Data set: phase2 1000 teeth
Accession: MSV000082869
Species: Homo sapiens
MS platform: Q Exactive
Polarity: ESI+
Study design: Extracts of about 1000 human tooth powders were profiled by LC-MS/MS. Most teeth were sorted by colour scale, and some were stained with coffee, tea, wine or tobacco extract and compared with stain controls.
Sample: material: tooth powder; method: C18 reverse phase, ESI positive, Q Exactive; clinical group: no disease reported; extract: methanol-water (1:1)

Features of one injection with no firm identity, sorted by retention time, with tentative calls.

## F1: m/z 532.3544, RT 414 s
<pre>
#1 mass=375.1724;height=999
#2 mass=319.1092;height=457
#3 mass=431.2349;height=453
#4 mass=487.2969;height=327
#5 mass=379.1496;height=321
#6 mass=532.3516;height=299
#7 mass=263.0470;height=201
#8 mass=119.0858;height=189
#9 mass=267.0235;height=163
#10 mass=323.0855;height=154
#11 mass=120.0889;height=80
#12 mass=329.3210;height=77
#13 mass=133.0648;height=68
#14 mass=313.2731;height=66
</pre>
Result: Neutral losses: C2H7N to 487.2969. Fragments with one fitting formula: 119.0858 C9H11+. Formula candidates: C31H51NO4P+ (80% of fragment height). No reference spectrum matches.

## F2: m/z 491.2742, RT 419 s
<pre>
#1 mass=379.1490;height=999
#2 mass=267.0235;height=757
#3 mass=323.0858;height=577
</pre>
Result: Formula candidates: C26H39N2O7+ (90% of fragment height). Assuming C26H39N2O7+: main product ions: 379.1490 C18H23N2O7+, 323.0858 C14H15N2O7+, 267.0235 C10H7N2O7+. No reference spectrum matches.

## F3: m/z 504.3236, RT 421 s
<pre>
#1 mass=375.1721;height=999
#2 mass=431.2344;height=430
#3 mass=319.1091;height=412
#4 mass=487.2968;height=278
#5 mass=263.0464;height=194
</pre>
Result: [M+NH4]+ of C29H43O4P; best candidate, uncertain: CC(C)(C)c1cc2c(c(C(C)(C)C)c1)OP(=O)(O)Oc1c(cc(C(C)(C)C)cc1C(C)(C)C)C2.
Possible structures for C29H43O4P [M+NH4]+ (probability): CC(C)(C)c1cc2c(c(C(C)(C)C)c1)OP(=O)(O)Oc1c(cc(C(C)(C)C)cc1C(C)(C)C)C2 (63%) | other (37%)
Fragment ions: 263.0464 C13H12O4P+ | 319.1091 C17H20O4P+ | 375.1721 C21H28O4P+ | 431.2344 C25H36O4P+ | 487.2968 C29H44O4P+

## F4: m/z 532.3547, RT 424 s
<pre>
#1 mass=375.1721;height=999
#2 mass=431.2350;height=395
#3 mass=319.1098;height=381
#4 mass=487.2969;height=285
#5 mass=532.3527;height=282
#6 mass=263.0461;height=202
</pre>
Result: Neutral losses: C2H7N to 487.2969. Formula candidates: C31H51NO4P+ (87% of fragment height). The first would be C31H50NO4P as [M+H]+. Assuming C31H51NO4P+: peaks explained: 487.2969 C29H44O4P+, 431.2350 C25H36O4P+, 375.1721 C21H28O4P+, 319.1098 C17H20O4P+, 263.0461 C13H12O4P+. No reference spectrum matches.

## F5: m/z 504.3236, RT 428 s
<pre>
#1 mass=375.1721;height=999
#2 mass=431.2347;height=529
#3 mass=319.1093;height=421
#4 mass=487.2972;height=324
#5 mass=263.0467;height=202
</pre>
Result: [M+NH4]+ of C29H43O4P; best candidate, uncertain: CC(C)(C)c1cc2c(c(C(C)(C)C)c1)OP(=O)(O)Oc1c(cc(C(C)(C)C)cc1C(C)(C)C)C2.
Possible structures for C29H43O4P [M+NH4]+ (probability): CC(C)(C)c1cc2c(c(C(C)(C)C)c1)OP(=O)(O)Oc1c(cc(C(C)(C)C)cc1C(C)(C)C)C2 (63%) | other (37%)
Fragment ions: 263.0467 C13H12O4P+ | 319.1093 C17H20O4P+ | 375.1721 C21H28O4P+ | 431.2347 C25H36O4P+ | 487.2972 C29H44O4P+

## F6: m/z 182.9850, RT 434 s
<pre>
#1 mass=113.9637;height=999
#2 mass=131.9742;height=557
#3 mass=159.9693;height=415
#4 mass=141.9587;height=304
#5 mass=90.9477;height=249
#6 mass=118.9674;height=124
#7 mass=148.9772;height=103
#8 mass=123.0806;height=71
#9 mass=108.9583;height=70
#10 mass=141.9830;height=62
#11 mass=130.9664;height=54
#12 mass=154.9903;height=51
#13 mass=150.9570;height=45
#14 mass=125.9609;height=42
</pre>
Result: Likely inorganic or metal-containing ion.

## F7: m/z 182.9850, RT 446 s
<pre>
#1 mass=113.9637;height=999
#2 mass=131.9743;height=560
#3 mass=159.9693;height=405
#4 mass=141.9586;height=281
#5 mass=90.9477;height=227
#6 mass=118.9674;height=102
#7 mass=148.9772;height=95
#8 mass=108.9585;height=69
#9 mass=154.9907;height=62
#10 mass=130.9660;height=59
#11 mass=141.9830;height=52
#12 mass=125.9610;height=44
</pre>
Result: Likely iron adduct ion: FeC5H7N2O2+.

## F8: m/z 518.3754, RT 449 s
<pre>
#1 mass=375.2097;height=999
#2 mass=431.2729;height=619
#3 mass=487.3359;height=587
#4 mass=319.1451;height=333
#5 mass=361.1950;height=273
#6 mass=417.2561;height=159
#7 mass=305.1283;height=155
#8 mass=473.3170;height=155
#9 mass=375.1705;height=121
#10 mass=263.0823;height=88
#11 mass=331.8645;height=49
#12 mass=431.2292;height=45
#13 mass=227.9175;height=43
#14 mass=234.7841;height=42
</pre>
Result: Neutral losses: C2H7N to 473.3170. Formula candidates: C31H53NO3P+ (63% of fragment height). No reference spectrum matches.

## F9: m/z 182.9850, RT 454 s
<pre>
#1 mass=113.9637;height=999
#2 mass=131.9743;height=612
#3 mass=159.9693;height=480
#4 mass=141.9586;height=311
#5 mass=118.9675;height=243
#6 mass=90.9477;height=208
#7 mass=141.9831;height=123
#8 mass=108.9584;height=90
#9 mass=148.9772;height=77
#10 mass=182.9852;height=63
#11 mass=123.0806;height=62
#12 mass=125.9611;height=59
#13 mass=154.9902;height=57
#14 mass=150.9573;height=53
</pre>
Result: Likely inorganic or metal-containing ion.

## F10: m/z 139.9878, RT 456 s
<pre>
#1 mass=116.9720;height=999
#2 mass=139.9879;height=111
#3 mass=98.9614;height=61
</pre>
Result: Likely inorganic or metal-containing ion. A better scan would help confirm this.

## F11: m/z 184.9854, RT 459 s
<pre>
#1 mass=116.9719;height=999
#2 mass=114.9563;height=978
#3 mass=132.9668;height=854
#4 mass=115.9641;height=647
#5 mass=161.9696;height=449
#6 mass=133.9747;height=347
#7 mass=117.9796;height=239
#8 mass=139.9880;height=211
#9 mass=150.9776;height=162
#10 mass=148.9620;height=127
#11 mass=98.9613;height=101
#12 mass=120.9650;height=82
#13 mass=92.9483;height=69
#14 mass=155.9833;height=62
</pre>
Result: Likely inorganic or metal-containing ion.

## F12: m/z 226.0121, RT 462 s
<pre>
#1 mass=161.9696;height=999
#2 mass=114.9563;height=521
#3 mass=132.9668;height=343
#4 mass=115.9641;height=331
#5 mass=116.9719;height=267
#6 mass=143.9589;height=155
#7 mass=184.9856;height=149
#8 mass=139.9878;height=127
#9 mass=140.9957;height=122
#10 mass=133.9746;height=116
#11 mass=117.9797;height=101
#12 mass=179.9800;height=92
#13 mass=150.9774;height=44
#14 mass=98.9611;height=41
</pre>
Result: Likely inorganic or metal-containing ion.

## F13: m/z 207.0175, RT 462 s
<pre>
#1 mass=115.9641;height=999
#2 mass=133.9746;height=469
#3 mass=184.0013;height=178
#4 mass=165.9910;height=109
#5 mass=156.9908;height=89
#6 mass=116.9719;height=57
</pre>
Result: Likely inorganic or metal-containing ion. A better scan would help confirm this.

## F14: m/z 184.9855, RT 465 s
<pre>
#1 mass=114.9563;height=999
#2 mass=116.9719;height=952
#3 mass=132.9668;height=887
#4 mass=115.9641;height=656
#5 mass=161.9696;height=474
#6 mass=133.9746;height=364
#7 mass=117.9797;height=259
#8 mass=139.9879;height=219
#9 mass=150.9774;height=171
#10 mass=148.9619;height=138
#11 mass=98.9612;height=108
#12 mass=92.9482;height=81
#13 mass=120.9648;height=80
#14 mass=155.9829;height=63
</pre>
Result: Likely inorganic or metal-containing ion.

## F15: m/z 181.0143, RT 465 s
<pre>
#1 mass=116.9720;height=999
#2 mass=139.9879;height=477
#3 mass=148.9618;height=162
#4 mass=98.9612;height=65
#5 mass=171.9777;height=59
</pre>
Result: Likely inorganic or metal-containing ion.
